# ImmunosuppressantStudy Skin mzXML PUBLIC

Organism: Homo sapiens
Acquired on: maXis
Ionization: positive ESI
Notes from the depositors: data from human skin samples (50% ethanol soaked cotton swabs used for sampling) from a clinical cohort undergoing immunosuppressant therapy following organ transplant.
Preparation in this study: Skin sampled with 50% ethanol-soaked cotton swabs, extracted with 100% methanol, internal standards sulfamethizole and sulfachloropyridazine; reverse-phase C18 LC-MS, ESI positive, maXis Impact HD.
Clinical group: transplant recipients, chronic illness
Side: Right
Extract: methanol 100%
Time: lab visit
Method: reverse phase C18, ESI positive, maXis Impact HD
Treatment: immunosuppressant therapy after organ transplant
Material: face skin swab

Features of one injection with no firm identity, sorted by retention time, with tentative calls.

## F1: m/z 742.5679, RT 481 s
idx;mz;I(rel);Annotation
1;125.0973;9;
2;133.0850;11;C6H13O3+
3;137.0969;6;C9H13O+
4;163.1115;7;C11H15O+
5;189.1093;6;
6;227.1268;15;C12H19O4+
7;243.2152;5;
8;260.2376;20;C18H30N+
9;311.2947;100;C20H39O2+
10;311.3609;6;
11;312.2990;34;
12;313.3010;9;
13;329.1573;5;
14;417.2246;5;
15;429.2633;5;
16;521.3871;5;
17;651.4845;6;
18;742.5673;7;C38H80NO12+ (precursor)
Which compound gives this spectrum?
Likely formula C38H76O12 ([M+NH4]+, ion C38H80NO12+). A better scan would help confirm this.
Ranked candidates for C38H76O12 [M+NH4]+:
- CCCCCCCCCCCCCCCC(=O)OCCOCCOCCOCCOCCOCCOCCOCCOCCOCCOCC: 0.22
- CCCCCCCCCCCCCCCCCC(=O)OCCOCCOCCOCCOCCOCCOCCOCCOCCOCCO: 0.18
- other: 0.60

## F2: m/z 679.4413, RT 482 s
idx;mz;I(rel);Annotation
1;111.0821;7;
2;171.1038;5;
3;184.0780;5;
4;189.1125;7;C9H17O4+
5;211.0939;8;C9H16NaO4+
6;227.1253;10;C10H20NaO4+
7;279.2299;5;C16H32NaO2+
8;367.2181;5;
9;423.2010;16;C20H32NaO8+
10;424.2032;5;
11;483.3730;7;
12;491.3362;16;
13;505.3497;11;
14;551.3207;5;C28H48NaO9+
15;663.4619;5;
16;676.4529;5;
17;677.4601;14;
18;679.4389;100;C36H64NaO10+ (precursor)
What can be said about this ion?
Ion formula probably C36H64NaO10+.

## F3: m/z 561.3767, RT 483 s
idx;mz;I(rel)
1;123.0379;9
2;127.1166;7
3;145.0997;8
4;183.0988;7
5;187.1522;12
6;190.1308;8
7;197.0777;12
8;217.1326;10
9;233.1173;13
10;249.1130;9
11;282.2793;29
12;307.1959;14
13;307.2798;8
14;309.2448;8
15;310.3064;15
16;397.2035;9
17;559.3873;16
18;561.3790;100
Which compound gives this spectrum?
Ion formula probably C31H54NaO7+. A better scan would help confirm this.

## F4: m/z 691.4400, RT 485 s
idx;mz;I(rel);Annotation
1;123.0806;3;C8H11O+
2;153.0913;2;C9H13O2+
3;189.1172;3;
4;209.0798;17;
5;211.0943;3;C9H16NaO4+
6;227.1279;5;C12H19O4+
7;249.1136;3;C14H17O4+
8;435.2019;11;C21H32NaO8+
9;436.2028;3;
10;481.3561;3;
11;483.3670;3;
12;503.3354;12;
13;504.3422;3;
14;505.3476;13;C28H50NaO6+
15;506.3527;6;
16;533.3795;4;C30H54NaO6+
17;689.4575;8;
18;691.4405;100;C37H64NaO10+ (precursor)
Which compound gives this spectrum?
Ion formula probably C37H64NaO10+.

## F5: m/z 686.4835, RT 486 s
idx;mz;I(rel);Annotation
1;123.0801;42;C8H11O+
2;125.0950;21;
3;147.1230;20;
4;153.0896;15;
5;171.1035;16;C12H13N+•
6;189.1145;22;C12H15NO+•
7;190.1149;19;
8;191.1041;17;
9;223.0947;14;
10;227.1279;100;C12H19O4+
11;313.2746;16;C19H37O3+
12;361.2323;19;
13;395.2060;17;
14;397.2250;23;
15;413.2195;53;C21H33O8+
16;414.2423;17;
17;481.3471;21;
18;483.3648;29;
Identity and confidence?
Ion formula probably C37H68NO10+. Another ion of the same compound would help confirm this.

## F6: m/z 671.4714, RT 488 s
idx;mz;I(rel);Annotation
1;97.1010;11;C7H13+
2;125.0967;23;C8H13O+
3;171.1017;20;C9H15O3+
4;189.1126;36;C9H17O4+
5;213.1108;9;
6;227.1282;100;C12H19O4+
7;228.1322;25;
8;239.2373;9;C16H31O+
9;245.1365;15;
10;397.2215;51;C21H33O7+
11;415.2346;24;C21H35O8+
12;416.2325;10;
13;465.3546;14;C28H49O5+
14;483.3663;44;C28H51O6+
15;484.3714;10;
16;653.4604;15;C37H65O9+ (H2O lost)
17;668.4940;8;
18;669.4313;7;
Best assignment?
Ion formula probably C37H67O10+.

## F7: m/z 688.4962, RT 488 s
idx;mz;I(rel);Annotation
1;125.0970;14;C8H13O+
2;171.1013;25;C9H15O3+
3;189.1124;36;C9H17O4+
4;227.1285;100;C12H19O4+
5;228.1307;10;
6;245.1366;8;
7;313.2730;10;C19H37O3+
8;333.1682;11;C19H25O5+
9;397.2226;45;
10;398.2271;9;
11;415.2333;28;C21H35O8+
12;416.2365;9;
13;483.3668;33;C28H51O6+
14;484.3692;16;
15;653.4606;24;C37H65O9+ (H2O + NH3 lost)
16;654.4685;9;
17;685.4413;16;
18;686.4348;13;
Best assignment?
Ion formula probably C37H70NO10+.

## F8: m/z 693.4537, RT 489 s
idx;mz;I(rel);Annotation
1;125.0964;2;C8H13O+
2;171.1005;2;
3;189.1121;5;C9H17O4+
4;211.0943;13;C9H16NaO4+
5;227.1259;7;C10H20NaO4+
6;228.1318;2;
7;267.1583;2;
8;335.1838;1;
9;437.2145;12;C21H34NaO8+
10;438.2169;5;
11;449.3207;2;
12;483.3699;3;C28H51O6+
13;484.3741;3;
14;505.3484;17;C28H50NaO6+
15;506.3514;6;
16;690.4572;2;
17;691.4767;6;
18;693.4536;100;C37H66NaO10+ (precursor)
Which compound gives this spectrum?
Ion formula probably C37H66NaO10+.

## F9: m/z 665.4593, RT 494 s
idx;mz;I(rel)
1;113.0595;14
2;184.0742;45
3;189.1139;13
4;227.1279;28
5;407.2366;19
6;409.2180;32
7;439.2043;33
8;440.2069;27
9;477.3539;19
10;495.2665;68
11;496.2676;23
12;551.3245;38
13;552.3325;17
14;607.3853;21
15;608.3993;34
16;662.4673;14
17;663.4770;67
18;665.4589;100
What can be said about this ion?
Unknown.

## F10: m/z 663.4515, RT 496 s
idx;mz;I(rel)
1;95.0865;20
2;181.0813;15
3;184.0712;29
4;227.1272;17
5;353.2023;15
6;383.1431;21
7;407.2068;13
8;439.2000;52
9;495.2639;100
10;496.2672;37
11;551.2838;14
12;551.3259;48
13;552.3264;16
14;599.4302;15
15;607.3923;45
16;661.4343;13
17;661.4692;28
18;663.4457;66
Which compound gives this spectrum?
Mass differences fit C4H8 to 607.3923. Small ions: 95.0865 C7H11+.

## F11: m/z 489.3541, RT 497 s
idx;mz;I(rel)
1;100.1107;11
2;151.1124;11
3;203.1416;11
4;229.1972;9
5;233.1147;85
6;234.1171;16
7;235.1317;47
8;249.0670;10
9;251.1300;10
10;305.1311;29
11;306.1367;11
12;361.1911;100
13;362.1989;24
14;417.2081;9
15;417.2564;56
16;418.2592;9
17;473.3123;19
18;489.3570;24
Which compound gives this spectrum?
Ion formula probably C28H50NaO5+. Much of the strong signal is not assigned to this ion.

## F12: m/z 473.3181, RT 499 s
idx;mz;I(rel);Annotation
1;91.0580;8;
2;107.0868;8;
3;111.0794;15;
4;112.0793;8;
5;127.0761;7;
6;135.0800;7;
7;153.0916;12;
8;153.1201;9;
9;169.1082;7;
10;187.1139;8;
11;249.0676;44;C13H14O3P+
12;250.0684;10;
13;305.1276;62;
14;361.1913;100;C21H30O3P+
15;361.6685;8;
16;362.1948;26;
17;417.2504;15;
18;471.3278;7;
Best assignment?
Likely formula C29H45O3P ([M+H]+, ion C29H46O3P+). Likely class: Benzene and substituted derivatives. A better scan would help confirm this.
Ranked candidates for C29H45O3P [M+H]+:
- bis(2,4-ditert-butylphenyl) methyl phosphite, COP(Oc1ccc(C(C)(C)C)cc1C(C)(C)C)Oc1ccc(C(C)(C)C)cc1C(C)(C)C: 0.24
- CC(C)(C)c1ccc(OP(C)(=O)Oc2ccc(C(C)(C)C)cc2C(C)(C)C)c(C(C)(C)C)c1: 0.07
- Cc1cc(C(C)(C)C)c(OP(O)Oc2ccc(C(C)(C)C)cc2C(C)(C)C)c(C(C)(C)C)c1: 0.03
- other: 0.66

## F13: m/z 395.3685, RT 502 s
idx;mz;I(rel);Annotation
1;95.0853;36;C7H11+
2;105.0695;34;C8H9+
3;107.0843;24;
4;109.1021;32;C8H13+
5;117.0700;28;C9H9+
6;131.0857;41;C10H11+
7;133.1022;60;C10H13+
8;145.1016;86;C11H13+
9;147.1173;60;C11H15+
10;157.1020;29;C12H13+
11;159.1175;100;C12H15+
12;161.1344;23;
13;173.1322;37;C13H17+
14;185.1334;33;C14H17+
15;199.1481;31;C15H19+
16;213.1657;23;
17;241.1947;25;C18H25+
18;395.3678;43;C29H47+ (precursor)
What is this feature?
Ion formula probably C29H47+. Likely class: Steroids and steroid derivatives.
Ranked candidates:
- Ikshusterol, CCC(CCC(C)C1CCC2C3C(O)C=C4CC(O)CCC4(C)C3CCC12C)C(C)C as [M+H-2H2O]+: 0.19
- Stigmast-4-ene-3,6-diol, CCC(CCC(C)C1CCC2C3CC(O)C4=CC(O)CCC4(C)C3CCC12C)C(C)C as [M+H-2H2O]+: 0.04
- CCC(CCC(C)C1CCC2C3C=CC4=CC=CCC4(C)C3CCC12C)C(C)C as [M+H]+: 0.04
- other: 0.73

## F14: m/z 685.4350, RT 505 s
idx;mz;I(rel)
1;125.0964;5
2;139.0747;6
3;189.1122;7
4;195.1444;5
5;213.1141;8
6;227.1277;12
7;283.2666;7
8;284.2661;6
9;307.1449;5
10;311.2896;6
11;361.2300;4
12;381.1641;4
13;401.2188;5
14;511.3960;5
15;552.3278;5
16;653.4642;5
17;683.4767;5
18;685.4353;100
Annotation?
The ion is C42H63NaO4P+. Another ion of the same compound would help confirm this.

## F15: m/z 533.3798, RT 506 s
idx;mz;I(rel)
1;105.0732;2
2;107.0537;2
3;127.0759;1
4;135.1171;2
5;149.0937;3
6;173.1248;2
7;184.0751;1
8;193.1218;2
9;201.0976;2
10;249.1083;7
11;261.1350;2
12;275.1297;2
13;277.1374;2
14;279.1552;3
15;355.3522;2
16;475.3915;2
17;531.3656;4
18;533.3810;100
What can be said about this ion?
Small ions: 135.1171 C10H15+, 127.0759 C7H11O2+.

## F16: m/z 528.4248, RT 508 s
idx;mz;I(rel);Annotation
1;95.0508;11;
2;99.0437;9;C5H7O2+
3;101.0587;10;
4;107.0517;12;
5;109.1005;12;C8H13+
6;121.1016;17;C9H13+
7;125.0580;16;
8;149.0960;16;C10H13O+
9;163.1133;17;
10;167.1078;33;C10H15O2+
11;173.0957;21;C12H13O+
12;181.1198;18;
13;191.1062;39;C12H15O2+
14;193.1205;14;
15;209.1181;100;C12H17O3+
16;210.1188;25;
17;493.3890;38;C30H53O5+ (H2O + NH3 lost)
18;494.3910;14;
Annotation?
Likely formula C30H54O6 ([M+NH4]+, ion C30H58NO6+).

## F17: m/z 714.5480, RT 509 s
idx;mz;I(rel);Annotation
1;107.0847;3;
2;227.1266;5;C12H19O4+
3;233.2261;4;
4;245.2280;8;C18H29+
5;250.2517;12;C17H32N+
6;251.2579;5;
7;262.2529;100;C18H32N+
8;263.2553;21;
9;264.2654;3;
10;272.2594;6;C16H34NO2+
11;280.2643;10;C18H34NO+
12;504.4756;7;C33H62NO2+
13;516.4778;20;C34H62NO2+
14;517.4819;7;
15;518.4944;6;C34H64NO2+
16;534.4841;10;
17;535.4904;5;C38H63O+
18;696.5466;5;
Best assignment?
A weak lead: HexCer 34:2;O3, C40H75NO9, [M+H]+.

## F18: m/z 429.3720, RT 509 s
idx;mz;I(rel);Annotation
1;95.0854;12;C7H11+
2;107.0859;9;C8H11+
3;109.1001;7;
4;133.1001;8;
5;135.1178;9;C10H15+
6;145.1026;7;
7;147.1169;9;C11H15+
8;157.0998;6;
9;159.1164;13;C12H15+
10;175.1117;24;C12H15O+
11;201.1248;6;
12;211.1467;8;
13;229.1585;8;C16H21O+
14;253.1947;8;
15;393.3507;14;C29H45+ (2 H2O lost)
16;411.3616;37;C29H47O+ (H2O lost)
17;412.3679;13;
18;429.3721;100;C29H49O2+ (precursor)
What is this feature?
[M+H]+ of C29H48O2; a weak lead is CCC(CCC(C)C1CCC2C3C(=O)C=C4CC(O)CCC4(C)C3CCC12C)C(C)C or something close to it. Likely class: Steroids and steroid derivatives.
Ranked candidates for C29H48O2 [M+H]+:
- CCC(CCC(C)C1CCC2C3C(=O)C=C4CC(O)CCC4(C)C3CCC12C)C(C)C: 0.24
- 6alpha-hydroxystigmast-4-en-3-one, CCC(CCC(C)C1CCC2C3CC(O)C4=CC(=O)CCC4(C)C3CCC12C)C(C)C: 0.10
- CCC(CCC(C)C1CCC2C3C(C=O)=C4CC(O)CCC4(C)C3CCC12C)C(C)C: 0.05
- other: 0.61

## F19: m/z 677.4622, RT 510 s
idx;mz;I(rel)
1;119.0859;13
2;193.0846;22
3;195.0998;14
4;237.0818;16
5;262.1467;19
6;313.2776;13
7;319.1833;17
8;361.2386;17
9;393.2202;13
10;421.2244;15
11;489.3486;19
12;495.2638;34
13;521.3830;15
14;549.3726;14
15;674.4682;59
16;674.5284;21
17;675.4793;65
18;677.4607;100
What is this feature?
Small ions: 119.0859 C9H11+.

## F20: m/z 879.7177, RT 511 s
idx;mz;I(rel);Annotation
1;151.1110;3;
2;267.1489;4;
3;283.2629;5;C18H35O2+
4;299.1514;3;
5;311.2936;4;
6;340.3998;3;
7;368.4294;3;
8;451.3542;100;C29H48NaO2+
9;452.3569;31;
10;453.3614;5;
11;469.3641;51;C29H50NaO3+
12;470.3675;16;
13;492.3771;4;
14;875.5645;3;
15;876.5680;3;
16;877.5750;5;
17;877.6325;7;
18;878.0811;5;
What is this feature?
Ion formula probably C58H96NaO4+.

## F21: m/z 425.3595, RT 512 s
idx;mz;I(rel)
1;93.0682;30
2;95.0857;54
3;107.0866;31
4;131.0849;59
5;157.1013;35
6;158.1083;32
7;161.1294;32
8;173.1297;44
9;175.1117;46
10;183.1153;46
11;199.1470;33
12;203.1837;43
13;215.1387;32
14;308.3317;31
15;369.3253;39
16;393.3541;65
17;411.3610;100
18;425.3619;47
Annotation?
Ion formula probably C24H50NaO4+. Another ion of the same compound would help confirm this.

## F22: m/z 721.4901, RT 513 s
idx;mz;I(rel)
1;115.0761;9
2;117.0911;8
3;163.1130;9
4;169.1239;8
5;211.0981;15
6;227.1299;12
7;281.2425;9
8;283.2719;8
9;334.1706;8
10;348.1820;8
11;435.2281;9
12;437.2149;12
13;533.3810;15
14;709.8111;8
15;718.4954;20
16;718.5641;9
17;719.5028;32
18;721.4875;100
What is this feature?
Small ions: 115.0761 C6H11O2+.

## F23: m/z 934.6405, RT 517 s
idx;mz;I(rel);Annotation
1;219.1740;22;C15H23O+
2;415.1763;87;C23H27O7+
3;416.1823;22;
4;471.2377;100;C27H35O7+
5;472.2419;28;
6;527.2999;89;C31H43O7+
7;528.3051;43;
8;563.2292;28;
9;581.2379;57;C32H37O10+
10;583.3641;13;C35H51O7+
11;619.2889;18;
12;637.3005;54;C36H45O10+
13;638.3045;13;
14;639.4238;15;C39H59O7+
15;675.3522;33;
16;693.3683;39;
17;694.3633;15;C39H52NO10+
18;731.4157;26;
What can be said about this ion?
[M+NH4]+ of C56H84O10, probably CC(C)(C)c1cc(CCC(=O)OCC(CO)(COC(=O)CCc2cc(C(C)(C)C)c(O)c(C(C)(C)C)c2)COC(=O)CCc2cc(C(C)(C)C)c(O)c(C(C)(C)C)c2)cc(C(C)(C)C)c1O. A better scan would help confirm this.
Ranked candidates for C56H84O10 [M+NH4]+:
- CC(C)(C)c1cc(CCC(=O)OCC(CO)(COC(=O)CCc2cc(C(C)(C)C)c(O)c(C(C)(C)C)c2)COC(=O)CCc2cc(C(C)(C)C)c(O)c(C(C)(C)C)c2)cc(C(C)(C)C)c1O: 0.70
- other: 0.30

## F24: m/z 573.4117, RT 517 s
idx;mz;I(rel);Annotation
1;105.0717;2;
2;125.0955;2;
3;179.1034;2;
4;189.1140;2;
5;195.1065;2;
6;227.1280;4;
7;245.1390;2;
8;315.1552;5;C17H24NaO4+
9;316.1592;2;
10;317.1720;100;C17H26NaO4+
11;318.1747;18;
12;319.1863;9;C17H28NaO4+
13;320.1919;2;
14;335.1784;3;
15;369.3381;2;
16;539.4199;3;
17;571.3953;4;
18;573.4115;16;C33H58NaO6+ (precursor)
What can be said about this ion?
Likely formula C33H58O6 ([M+Na]+, ion C33H58NaO6+).

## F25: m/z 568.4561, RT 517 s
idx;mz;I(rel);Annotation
1;101.0615;18;
2;125.0961;39;C8H13O+
3;141.0917;23;C8H13O2+
4;149.0964;22;C10H13O+
5;151.1116;36;C10H15O+
6;153.0907;30;C9H13O2+
7;153.1245;17;
8;167.1068;76;C10H15O2+
9;183.1047;41;C13H13N+•
10;195.1014;100;C11H15O3+
11;196.1059;29;
12;217.1552;20;
13;259.1704;29;C17H23O2+
14;277.1780;27;
15;279.1953;19;C17H27O3+
16;282.2769;23;
17;315.1555;20;
18;317.1729;20;
What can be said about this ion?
Ion formula probably C33H62NO6+.
